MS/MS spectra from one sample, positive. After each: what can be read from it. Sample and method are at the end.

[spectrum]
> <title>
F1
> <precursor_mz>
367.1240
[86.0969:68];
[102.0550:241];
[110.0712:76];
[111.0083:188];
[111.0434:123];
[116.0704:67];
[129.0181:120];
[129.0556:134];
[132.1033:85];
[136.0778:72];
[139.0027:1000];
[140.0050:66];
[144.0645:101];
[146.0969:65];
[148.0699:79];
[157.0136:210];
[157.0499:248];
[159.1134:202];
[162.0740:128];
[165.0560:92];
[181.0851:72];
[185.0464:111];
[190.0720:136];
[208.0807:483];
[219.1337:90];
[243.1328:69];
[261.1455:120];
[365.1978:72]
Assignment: Fragments with one fitting formula: 146.0969 C10H12N+, 132.1033 C6H14NO2+, 116.0704 C5H10NO2+, 111.0083 C5H3O3+, 102.0550 C4H8NO2+, 86.0969 C5H12N+. Formula candidates: C15H19N4O7+ (97% of fragment height). Retention time: 39 s.

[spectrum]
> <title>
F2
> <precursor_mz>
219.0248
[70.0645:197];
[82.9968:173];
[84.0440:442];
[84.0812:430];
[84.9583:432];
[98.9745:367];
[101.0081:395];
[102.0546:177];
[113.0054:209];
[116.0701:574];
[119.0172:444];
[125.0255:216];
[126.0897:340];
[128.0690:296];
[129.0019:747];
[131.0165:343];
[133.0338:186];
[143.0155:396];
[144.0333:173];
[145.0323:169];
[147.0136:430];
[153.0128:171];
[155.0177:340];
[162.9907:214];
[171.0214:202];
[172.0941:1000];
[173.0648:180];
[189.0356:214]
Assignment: Neutral losses: CH4S to 171.0214. Fragments with one fitting formula: 70.0645 C4H8N+. Commonly read as 70.0645 (proline immonium), though other structures fit. Retention time: 15 s.

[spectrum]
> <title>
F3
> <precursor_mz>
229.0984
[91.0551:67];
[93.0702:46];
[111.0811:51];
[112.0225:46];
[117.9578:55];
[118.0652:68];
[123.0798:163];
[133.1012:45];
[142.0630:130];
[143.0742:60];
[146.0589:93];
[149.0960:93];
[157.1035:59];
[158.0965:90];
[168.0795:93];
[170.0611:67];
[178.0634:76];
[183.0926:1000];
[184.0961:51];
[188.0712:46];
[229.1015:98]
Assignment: [M+H]+ of C13H12N2O2; best candidate, uncertain: CC1=NC(C(=O)O)Cc2c1[nH]c1ccccc21. A better scan would help confirm this. (p = 0.50). Retention time: 179 s.
Possible structures for C13H12N2O2 [M+H]+ (probability): CC1=NC(C(=O)O)Cc2c1[nH]c1ccccc21 0.50 | something else 0.50
Peak assignments: 91.0551 = C7H7+ (C6H6N2O2 lost) | 93.0702 = C7H9+ (C6H4N2O2 lost) | 118.0652 = C8H8N+ (C5H5NO2 lost) | 133.1012 = C10H13+ (C3N2O2 lost) | 146.0589 = C9H8NO+ (C4H5NO lost) | 158.0965 = C11H12N+ (C2HNO2 lost) | 168.0795 = C12H10N+ (CH3NO2 lost) | 170.0611 = C11H8NO+ (C2H5NO lost) | 183.0926 = C12H11N2+ (CH2O2 lost) | 188.0712 = C11H10NO2+ (C2H3N lost)

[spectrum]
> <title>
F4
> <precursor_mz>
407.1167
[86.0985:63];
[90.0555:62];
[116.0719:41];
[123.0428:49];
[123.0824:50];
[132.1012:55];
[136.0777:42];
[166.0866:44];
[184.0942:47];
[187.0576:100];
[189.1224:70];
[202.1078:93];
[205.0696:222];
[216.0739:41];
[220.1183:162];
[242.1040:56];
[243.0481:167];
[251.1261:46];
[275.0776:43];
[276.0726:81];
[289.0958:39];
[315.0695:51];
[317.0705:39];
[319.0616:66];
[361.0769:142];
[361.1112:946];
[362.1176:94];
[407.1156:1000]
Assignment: Neutral losses: CH2O2 to 361.1112, C2H6O to 361.0769. Fragments with one fitting formula: 90.0555 C3H8NO2+. Retention time: 38 s.

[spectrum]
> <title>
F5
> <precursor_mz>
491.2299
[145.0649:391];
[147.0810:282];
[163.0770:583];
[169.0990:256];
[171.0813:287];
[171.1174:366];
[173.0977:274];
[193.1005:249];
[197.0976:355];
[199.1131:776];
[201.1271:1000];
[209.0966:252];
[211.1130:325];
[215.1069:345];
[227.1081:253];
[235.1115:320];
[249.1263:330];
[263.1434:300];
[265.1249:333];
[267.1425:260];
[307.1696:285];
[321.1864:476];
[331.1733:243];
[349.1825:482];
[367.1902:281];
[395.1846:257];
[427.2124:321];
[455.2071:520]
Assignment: Neutral losses: 2 H2O to 455.2071, CH2O2 + H2O to 427.2124. Fragments with one fitting formula: 171.1174 C13H15+. Formula candidates: C26H35O9+ (100% of fragment height). Retention time: 222 s.

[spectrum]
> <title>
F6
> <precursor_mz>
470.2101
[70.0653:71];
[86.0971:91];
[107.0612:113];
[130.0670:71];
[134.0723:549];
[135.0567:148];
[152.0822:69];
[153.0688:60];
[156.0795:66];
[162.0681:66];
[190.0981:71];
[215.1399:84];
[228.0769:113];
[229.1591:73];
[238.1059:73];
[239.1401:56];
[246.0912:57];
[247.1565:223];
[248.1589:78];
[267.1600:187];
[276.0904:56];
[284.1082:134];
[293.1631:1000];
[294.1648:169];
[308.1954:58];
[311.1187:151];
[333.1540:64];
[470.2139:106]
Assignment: Fragments with one fitting formula: 86.0971 C5H12N+, 70.0653 C4H8N+. Retention time: 232 s.

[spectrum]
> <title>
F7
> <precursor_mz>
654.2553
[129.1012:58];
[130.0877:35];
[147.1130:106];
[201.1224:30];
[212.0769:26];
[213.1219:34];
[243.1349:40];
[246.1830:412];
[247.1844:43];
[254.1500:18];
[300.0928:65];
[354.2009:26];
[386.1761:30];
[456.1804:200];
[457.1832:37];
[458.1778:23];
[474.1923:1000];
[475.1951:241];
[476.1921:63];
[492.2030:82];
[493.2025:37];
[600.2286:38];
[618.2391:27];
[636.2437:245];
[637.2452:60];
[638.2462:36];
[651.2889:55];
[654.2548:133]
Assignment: Neutral losses: H2O to 636.2437, C6H12O6 to 474.1923. Retention time: 214 s.

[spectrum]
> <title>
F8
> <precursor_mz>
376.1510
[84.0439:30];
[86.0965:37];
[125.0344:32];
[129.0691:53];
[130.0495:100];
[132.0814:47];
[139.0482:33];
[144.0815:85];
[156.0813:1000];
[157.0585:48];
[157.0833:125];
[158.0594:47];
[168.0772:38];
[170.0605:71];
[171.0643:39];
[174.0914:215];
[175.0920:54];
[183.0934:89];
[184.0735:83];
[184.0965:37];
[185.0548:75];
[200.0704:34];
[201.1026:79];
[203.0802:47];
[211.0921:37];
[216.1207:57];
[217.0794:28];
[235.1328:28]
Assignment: Fragments with one fitting formula: 156.0813 C11H10N+, 144.0815 C10H10N+. Retention time: 95 s.

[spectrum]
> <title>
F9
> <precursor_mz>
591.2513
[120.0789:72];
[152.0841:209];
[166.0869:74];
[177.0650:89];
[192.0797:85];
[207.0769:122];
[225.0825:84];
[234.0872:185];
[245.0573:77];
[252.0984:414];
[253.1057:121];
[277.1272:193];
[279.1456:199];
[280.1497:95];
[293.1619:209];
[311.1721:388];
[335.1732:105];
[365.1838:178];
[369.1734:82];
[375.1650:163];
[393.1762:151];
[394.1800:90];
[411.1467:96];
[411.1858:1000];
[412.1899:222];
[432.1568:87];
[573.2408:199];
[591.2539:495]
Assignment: Neutral losses: H2O to 573.2408, C6H12O6 to 411.1858. Retention time: 32 s.

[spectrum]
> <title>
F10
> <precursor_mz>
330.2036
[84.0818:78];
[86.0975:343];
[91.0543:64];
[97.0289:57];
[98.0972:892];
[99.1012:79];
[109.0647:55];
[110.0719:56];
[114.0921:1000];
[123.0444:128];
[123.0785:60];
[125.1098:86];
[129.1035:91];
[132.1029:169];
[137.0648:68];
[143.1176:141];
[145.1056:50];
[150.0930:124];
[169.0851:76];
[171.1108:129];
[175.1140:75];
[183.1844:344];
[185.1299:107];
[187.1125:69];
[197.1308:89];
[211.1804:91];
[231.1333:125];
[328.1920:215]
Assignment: Fragments with one fitting formula: 98.0972 C6H12N+, 86.0975 C5H12N+, 84.0818 C5H10N+. Commonly read as 86.0975 (leucine or isoleucine immonium), though other structures fit. Retention time: 216 s.

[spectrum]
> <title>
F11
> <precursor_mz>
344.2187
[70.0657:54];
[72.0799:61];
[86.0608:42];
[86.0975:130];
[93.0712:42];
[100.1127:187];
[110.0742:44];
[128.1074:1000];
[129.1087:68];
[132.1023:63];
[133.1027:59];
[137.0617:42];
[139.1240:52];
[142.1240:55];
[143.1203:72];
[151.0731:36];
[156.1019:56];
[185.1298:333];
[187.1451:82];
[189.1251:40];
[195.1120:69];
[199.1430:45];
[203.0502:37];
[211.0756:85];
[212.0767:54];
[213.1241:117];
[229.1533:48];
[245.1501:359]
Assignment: Fragments with one fitting formula: 142.1240 C8H16NO+, 139.1240 C8H15N2+, 100.1127 C6H14N+, 86.0975 C5H12N+, 72.0799 C4H10N+, 70.0657 C4H8N+. Formula candidates: C16H30N3O5+ (85% of fragment height). Retention time: 213 s.

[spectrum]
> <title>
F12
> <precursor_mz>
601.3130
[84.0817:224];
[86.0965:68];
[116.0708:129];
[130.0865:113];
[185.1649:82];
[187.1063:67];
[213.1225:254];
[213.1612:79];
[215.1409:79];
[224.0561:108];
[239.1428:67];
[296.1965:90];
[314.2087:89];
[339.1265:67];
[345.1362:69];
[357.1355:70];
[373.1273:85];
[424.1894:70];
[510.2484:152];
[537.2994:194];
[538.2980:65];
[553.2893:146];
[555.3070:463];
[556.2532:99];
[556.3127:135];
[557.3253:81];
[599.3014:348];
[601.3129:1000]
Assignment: Neutral losses: C2H7N to 556.2532, CH2O2 to 555.3070, CH2O2 + H2O to 537.2994, C3H9NO2 to 510.2484. Fragments with one fitting formula: 116.0708 C5H10NO2+, 86.0965 C5H12N+, 84.0817 C5H10N+. Commonly read as 84.0817 (lysine or pipecolate immonium), though other structures fit. Formula candidates: C32H45N2O9+ (100% of fragment height). Retention time: 216 s.

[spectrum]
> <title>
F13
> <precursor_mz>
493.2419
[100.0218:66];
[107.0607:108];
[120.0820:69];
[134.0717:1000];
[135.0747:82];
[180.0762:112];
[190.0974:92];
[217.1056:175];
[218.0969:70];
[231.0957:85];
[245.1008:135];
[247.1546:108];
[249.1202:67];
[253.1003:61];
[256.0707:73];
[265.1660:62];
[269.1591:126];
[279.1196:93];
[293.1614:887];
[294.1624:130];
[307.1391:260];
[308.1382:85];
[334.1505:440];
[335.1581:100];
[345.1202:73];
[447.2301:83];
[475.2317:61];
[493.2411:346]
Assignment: Not annotated. Retention time: 193 s.

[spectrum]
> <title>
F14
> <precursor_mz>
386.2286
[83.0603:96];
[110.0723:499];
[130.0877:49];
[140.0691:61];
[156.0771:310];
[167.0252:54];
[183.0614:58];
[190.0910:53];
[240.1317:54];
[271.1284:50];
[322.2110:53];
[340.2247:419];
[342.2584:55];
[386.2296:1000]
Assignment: Tentative composition C18H32N3O6+. Class: Carboxylic acids and derivatives. (p = 0.62). Retention time: 118 s.
Peak assignments: 83.0603 = C4H7N2+ | 110.0723 = C5H8N3+ | 130.0877 = C6H12NO2+ | 140.0691 = C7H10NO2+ | 156.0771 = C6H10N3O2+ | 183.0614 = C4H11N2O6+ | 271.1284 = C12H19N2O5+ (C6H13NO lost) | 322.2110 = C17H28N3O3+ (CH2O2 + H2O lost) | 340.2247 = C17H30N3O4+ (CH2O2 lost) | 386.2296 = precursor

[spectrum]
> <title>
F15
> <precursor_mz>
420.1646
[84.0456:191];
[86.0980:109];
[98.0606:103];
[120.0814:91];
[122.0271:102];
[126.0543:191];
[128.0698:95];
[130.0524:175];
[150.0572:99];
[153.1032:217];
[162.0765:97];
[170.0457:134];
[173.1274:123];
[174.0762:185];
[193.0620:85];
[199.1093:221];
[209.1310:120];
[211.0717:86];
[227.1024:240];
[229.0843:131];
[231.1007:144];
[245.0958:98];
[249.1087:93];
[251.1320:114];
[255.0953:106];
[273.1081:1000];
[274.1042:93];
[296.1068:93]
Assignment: Fragments with one fitting formula: 120.0814 C8H10N+, 86.0980 C5H12N+, 84.0456 C4H6NO+. Commonly read as 84.0456 (glutamate or glutamine fragment), though other structures fit. Retention time: 192 s.

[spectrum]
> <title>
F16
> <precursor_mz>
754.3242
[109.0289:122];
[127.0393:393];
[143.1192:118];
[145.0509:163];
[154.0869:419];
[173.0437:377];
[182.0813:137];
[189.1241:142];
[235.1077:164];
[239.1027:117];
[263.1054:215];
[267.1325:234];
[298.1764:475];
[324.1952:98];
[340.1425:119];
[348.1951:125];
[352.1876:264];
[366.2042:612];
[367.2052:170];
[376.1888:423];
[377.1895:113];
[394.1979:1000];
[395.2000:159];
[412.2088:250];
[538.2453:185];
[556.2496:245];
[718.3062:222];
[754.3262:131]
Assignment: Neutral losses: 2 H2O to 718.3062. Formula candidates: C43H48NO11+ (96% of fragment height); C36H52NO16+ (96% of fragment height). Retention time: 199 s.

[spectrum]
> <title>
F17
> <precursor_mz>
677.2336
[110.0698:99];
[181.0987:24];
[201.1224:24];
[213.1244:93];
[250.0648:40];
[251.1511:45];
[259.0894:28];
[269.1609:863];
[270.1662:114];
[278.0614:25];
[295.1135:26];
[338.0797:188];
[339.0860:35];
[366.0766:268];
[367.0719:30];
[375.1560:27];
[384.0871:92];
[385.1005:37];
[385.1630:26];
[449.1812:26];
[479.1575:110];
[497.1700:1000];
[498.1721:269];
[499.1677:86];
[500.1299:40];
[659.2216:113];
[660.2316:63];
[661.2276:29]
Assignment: Neutral losses: H2O to 659.2216, C6H12O6 to 497.1700. Formula candidates: C27H41N4O14S+ (98% of fragment height); C33H38N2NaO12+ (98% of fragment height). Retention time: 193 s.

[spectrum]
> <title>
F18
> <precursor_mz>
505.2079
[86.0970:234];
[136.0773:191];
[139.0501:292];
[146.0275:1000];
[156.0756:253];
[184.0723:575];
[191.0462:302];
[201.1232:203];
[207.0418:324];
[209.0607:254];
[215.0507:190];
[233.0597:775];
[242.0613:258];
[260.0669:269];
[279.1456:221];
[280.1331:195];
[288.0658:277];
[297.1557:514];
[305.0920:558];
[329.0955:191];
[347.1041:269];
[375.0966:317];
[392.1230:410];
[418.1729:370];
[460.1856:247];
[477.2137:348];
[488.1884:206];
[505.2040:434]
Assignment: Neutral losses: CO to 477.2137, CH3NO to 460.1856. Fragments with one fitting formula: 86.0970 C5H12N+. Retention time: 41 s.

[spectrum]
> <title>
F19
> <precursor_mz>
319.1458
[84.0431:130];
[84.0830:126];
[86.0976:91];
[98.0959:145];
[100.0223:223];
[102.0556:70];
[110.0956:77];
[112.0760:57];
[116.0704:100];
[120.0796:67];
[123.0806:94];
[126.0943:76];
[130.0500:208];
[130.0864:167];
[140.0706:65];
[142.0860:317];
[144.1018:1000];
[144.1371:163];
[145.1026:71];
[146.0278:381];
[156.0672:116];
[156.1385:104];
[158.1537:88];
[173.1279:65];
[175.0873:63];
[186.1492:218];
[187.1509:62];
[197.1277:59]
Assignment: Fragments with one fitting formula: 116.0704 C5H10NO2+, 102.0556 C4H8NO2+, 98.0959 C6H12N+, 86.0976 C5H12N+. Retention time: 27 s.

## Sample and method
Sample origin: Homo sapiens
Acquired on: maXis
Study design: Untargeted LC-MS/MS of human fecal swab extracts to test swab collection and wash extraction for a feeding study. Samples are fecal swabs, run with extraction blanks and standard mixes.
Sample: extract: 90% ethanol, resuspended in 50% methanol; method: C18 RP-UHPLC, positive ESI, Bruker maXis Impact HD; material: feces (swab extract)
Title: feeding study
Tags: human, fecal, swab wash test
